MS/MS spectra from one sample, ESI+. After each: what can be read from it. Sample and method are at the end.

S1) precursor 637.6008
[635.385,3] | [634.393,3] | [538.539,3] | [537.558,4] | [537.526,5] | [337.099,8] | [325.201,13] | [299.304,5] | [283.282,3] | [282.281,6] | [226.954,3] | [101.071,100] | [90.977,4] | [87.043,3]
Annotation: Likely inorganic or metal-containing ion. A better scan would help confirm this. (p = 0.78). It comes off at 10.5 min.

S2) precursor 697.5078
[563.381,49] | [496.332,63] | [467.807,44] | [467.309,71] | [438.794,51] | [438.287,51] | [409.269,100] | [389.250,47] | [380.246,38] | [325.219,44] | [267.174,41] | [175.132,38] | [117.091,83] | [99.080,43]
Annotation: Formula: undetermined. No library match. It comes off at 10.6 min.

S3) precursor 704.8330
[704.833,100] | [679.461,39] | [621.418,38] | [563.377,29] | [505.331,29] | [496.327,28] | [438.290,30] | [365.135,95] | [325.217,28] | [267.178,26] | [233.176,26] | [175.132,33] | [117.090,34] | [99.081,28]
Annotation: Low-mass fragments fit 99.081 C6H11O+. Formula: undetermined. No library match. It comes off at 10.6 min.

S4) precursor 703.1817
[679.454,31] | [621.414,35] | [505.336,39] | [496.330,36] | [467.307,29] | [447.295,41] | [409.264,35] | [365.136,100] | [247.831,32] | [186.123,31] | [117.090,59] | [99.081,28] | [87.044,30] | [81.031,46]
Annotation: Low-mass fragments fit 99.081 C6H11O+, 87.044 C4H7O2+. Formula: undetermined. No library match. It comes off at 10.5 min.

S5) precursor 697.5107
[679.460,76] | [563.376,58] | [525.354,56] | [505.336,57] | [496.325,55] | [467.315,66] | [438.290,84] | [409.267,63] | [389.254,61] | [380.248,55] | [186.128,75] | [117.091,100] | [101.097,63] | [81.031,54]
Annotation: Low-mass fragments fit 101.097 C6H13O+. Formula: undetermined. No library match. It comes off at 10.6 min.

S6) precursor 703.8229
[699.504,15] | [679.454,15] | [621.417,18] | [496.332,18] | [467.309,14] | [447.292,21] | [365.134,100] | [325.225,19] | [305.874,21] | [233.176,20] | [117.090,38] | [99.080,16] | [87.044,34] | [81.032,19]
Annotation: Low-mass fragments fit 87.044 C4H7O2+. Formula: undetermined. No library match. It comes off at 10.5 min.

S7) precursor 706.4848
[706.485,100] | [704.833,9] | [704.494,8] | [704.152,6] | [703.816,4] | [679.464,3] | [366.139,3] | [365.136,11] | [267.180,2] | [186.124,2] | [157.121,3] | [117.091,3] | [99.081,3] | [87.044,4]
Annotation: Low-mass fragments fit 117.091 C6H13O2+, 99.081 C6H11O+, 87.044 C4H7O2+. Formula: undetermined. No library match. It comes off at 10.5 min.

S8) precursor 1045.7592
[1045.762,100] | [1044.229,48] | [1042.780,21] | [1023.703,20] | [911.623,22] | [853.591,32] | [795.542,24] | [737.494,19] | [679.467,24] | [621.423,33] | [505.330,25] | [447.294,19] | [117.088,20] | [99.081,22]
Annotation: Low-mass fragments fit 99.081 C6H11O+. Formula: undetermined. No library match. It comes off at 10.5 min.

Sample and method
Organism or sample type: Homo sapiens
Acquired on: maXis
Study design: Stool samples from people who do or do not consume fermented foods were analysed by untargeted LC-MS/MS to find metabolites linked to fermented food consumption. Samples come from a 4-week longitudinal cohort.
Sample metadata: material: feces
Title: Danone fermentation study
